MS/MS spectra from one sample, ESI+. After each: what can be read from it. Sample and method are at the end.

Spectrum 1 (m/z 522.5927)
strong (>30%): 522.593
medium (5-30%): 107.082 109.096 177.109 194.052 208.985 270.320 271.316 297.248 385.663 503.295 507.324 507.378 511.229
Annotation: Ion formula probably C36H76N+. This scan alone may not settle the call. Eluted at 7.2 min.

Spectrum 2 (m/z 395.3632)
strong (>30%): 395.367 [C29H47+ precursor]
medium (5-30%): 81.069 [C6H9+] 109.102 [C8H13+] 133.100 [C10H13+] 145.101 [C11H13+] 147.117 [C11H15+] 149.131 [C11H17+] 159.116 [C12H15+] 173.132 [C13H17+]
weak (<5%): 105.067 107.085 [C8H11+] 165.164 [C12H21+] 187.148 [C14H19+] 289.285
Annotation: Ion formula probably C29H47+. This scan alone may not settle the call. Confidence 0.74. Eluted at 8.4 min.
Chance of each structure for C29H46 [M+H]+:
  CCC(C=CC(C)C1CCC2C3CC=C4CC=CCC4(C)C3CCC12C)C(C)C (0.08)
  CCC(C=CC(C)C1CCC2C3C=CC45CC4CCC5(C)C3CCC12C)C(C)C (0.06)
  CCC(C=CC(C)C1CCC2C3CC=C4C=CCCC4(C)C3CCC12C)C(C)C (0.05)
  something else (0.81)

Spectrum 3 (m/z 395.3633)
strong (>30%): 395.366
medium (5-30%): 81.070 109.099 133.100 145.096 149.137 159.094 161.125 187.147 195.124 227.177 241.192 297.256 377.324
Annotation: Ion formula probably C29H47+. This scan alone may not settle the call. Much of the strong signal is not assigned to this ion. Eluted at 7.1 min.

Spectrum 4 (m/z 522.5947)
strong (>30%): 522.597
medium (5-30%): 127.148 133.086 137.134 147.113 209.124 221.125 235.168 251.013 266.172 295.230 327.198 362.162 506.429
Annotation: Ion formula probably C36H76N+. This scan alone may not settle the call. Eluted at 7.1 min.

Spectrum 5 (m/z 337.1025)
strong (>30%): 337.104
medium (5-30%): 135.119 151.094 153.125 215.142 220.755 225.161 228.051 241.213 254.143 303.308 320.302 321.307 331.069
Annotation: Ion formula probably C18H18NaO5+. This ion alone may not settle the call. Much of the strong signal is not assigned to this ion. Eluted at 7.6 min.

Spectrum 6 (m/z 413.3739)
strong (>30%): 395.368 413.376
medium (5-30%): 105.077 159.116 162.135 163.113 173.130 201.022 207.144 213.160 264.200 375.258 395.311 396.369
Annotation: Ion formula probably C29H49O+. This scan alone may not settle the call. Much of the strong signal is not assigned to this ion. Eluted at 7.9 min.

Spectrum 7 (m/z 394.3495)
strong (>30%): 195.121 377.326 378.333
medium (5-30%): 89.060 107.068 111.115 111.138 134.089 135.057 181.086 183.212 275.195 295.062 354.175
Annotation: The ion is C21H48NO5+. This scan alone may not settle the call. Eluted at 6.8 min.

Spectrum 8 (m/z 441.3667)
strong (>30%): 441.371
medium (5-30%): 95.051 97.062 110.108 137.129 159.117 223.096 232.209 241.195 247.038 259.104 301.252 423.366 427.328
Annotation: Ion formula probably C30H49O2+. This scan alone may not settle the call. Eluted at 8.1 min.

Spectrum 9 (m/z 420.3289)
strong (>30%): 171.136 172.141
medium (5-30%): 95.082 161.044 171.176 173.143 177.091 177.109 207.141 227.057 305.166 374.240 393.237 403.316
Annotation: Ion formula probably C22H46NO6+. This scan alone may not settle the call. Much of the strong signal is not assigned to this ion. Eluted at 7.4 min.

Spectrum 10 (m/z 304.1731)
strong (>30%): 113.060 [C6H9O2+ (loss of C8H17NO4)]
medium (5-30%): 191.156 201.143 261.900 283.838 302.206
Annotation: Tentatively C=C(C)C(=O)OCCOCCOCCOC(=O)C(=C)C (C14H22O6, [M+NH4]+). Confidence 0.57. Eluted at 7.6 min.

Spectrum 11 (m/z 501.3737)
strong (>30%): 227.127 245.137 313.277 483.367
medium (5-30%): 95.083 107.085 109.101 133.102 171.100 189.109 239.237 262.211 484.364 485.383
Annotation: Ion formula probably C28H53O7+. This ion alone may not settle the call. Eluted at 7.7 min.

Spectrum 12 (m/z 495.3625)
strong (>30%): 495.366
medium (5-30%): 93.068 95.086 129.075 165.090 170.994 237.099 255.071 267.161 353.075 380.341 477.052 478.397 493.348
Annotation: The ion is C27H52NaO6+. This ion alone may not settle the call. Eluted at 7.8 min.

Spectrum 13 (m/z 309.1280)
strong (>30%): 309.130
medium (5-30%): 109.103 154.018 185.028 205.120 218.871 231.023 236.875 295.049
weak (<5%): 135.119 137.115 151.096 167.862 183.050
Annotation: Ion formula probably C14H22NaO6+. This ion alone may not settle the call. Eluted at 7.8 min.

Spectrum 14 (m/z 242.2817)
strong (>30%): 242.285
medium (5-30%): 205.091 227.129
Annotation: Ion formula probably C16H36N+. This scan alone may not settle the call. Eluted at 8.4 min.

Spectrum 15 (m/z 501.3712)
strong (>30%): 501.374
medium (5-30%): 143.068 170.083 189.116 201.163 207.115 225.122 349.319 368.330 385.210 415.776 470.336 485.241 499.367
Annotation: Ion formula probably C26H54NaO7+. This ion alone may not settle the call. Eluted at 7.3 min.

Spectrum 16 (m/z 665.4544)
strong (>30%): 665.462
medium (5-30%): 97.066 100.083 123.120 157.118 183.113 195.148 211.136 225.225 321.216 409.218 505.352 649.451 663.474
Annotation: Ion formula probably C36H66NaO9+. This ion alone may not settle the call. Eluted at 8.3 min.

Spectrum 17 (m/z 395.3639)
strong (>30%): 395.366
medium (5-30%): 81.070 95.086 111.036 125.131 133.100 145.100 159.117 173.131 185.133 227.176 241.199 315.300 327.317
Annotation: Ion formula probably C29H47+. This scan alone may not settle the call. Eluted at 8.4 min.

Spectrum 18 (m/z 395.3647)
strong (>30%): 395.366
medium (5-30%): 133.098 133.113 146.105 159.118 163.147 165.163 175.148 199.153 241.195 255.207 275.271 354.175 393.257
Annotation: Ion formula probably C29H47+. This scan alone may not settle the call. Eluted at 7.1 min.

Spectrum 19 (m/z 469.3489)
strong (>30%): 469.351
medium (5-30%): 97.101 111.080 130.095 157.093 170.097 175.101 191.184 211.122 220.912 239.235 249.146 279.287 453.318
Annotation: Small ions: 97.101 C7H13+. Eluted at 7.6 min.

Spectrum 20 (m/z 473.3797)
strong (>30%): 217.143 [C11H21O4+] 313.274 [C19H37O3+ (loss of C8H16O3)] 455.371 [C27H51O5+ (loss of H2O)] 456.373
medium (5-30%): 97.101 [C7H13+] 107.081 218.146 239.235 [C16H31O+] 265.100 314.244 314.277 457.384 471.346 471.376
Annotation: Ion formula probably C27H53O6+. Eluted at 7.8 min.

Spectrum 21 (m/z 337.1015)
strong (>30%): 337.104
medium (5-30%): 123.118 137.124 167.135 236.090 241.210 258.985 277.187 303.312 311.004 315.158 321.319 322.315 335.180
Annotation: Ion formula probably C18H18NaO5+. This ion alone may not settle the call. Eluted at 7.5 min.

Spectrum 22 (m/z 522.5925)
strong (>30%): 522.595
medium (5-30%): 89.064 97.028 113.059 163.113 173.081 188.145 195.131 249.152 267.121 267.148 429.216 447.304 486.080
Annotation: Ion formula probably C36H76N+. This scan alone may not settle the call. Eluted at 7.1 min.

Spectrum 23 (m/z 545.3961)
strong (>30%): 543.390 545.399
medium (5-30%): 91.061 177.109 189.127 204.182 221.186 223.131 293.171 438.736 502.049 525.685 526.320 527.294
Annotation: Ion formula probably C28H58NaO8+. This ion alone may not settle the call. Much of the strong signal is not assigned to this ion. Eluted at 7.3 min.

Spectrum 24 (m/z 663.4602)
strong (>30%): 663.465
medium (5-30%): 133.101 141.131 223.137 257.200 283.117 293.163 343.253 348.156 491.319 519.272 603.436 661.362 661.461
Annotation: Ion formula probably C33H68NaO11+. This ion alone may not settle the call. Eluted at 6.9 min.

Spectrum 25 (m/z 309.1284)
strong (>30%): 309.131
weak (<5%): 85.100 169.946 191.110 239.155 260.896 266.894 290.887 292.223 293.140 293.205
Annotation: Ion formula probably C14H22NaO6+. This ion alone may not settle the call. Eluted at 7.7 min.

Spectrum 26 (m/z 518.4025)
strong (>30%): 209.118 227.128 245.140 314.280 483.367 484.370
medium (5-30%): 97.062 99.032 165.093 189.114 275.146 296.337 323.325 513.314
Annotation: The ion is C28H56NO7+. This scan alone may not settle the call. Eluted at 7.8 min.

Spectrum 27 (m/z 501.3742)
strong (>30%): 227.130 [C12H19O4+] 245.139 [C12H21O5+] 313.273 [C19H37O3+ (loss of C9H16O4)] 483.371 [C28H51O6+ (loss of H2O)]
medium (5-30%): 95.051 95.086 [C7H11+] 123.119 125.093 126.097 189.113 [C9H17O4+] 231.124 [C11H19O5+] 246.132 314.273 484.369
Annotation: Ion formula probably C28H53O7+. This ion alone may not settle the call. Confidence 0.84. Eluted at 7.7 min.

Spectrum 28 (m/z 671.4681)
strong (>30%): 125.097 [C8H13O+] 227.127 [C12H19O4+] 397.222 [C21H33O7+] 413.219 [C21H33O8+] 415.231 [C21H35O8+] 483.363 [C28H51O6+ (loss of C9H16O4)] 653.464 [C37H65O9+ (loss of H2O)]
medium (5-30%): 171.102 [C9H15O3+] 211.095 [C11H15O4+] 228.131 398.226 416.233 651.438 655.454
Annotation: Ion formula probably C37H67O10+. Eluted at 8.1 min.

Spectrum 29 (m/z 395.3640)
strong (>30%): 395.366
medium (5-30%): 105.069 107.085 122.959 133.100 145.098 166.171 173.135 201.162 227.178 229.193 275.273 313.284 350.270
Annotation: Ion formula probably C29H47+. This scan alone may not settle the call. Eluted at 7.2 min.

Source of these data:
Instrument: maXis
Run type: blank
Method: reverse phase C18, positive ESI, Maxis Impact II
Study: Lululemon clothes study
Tags: clothes, beauty
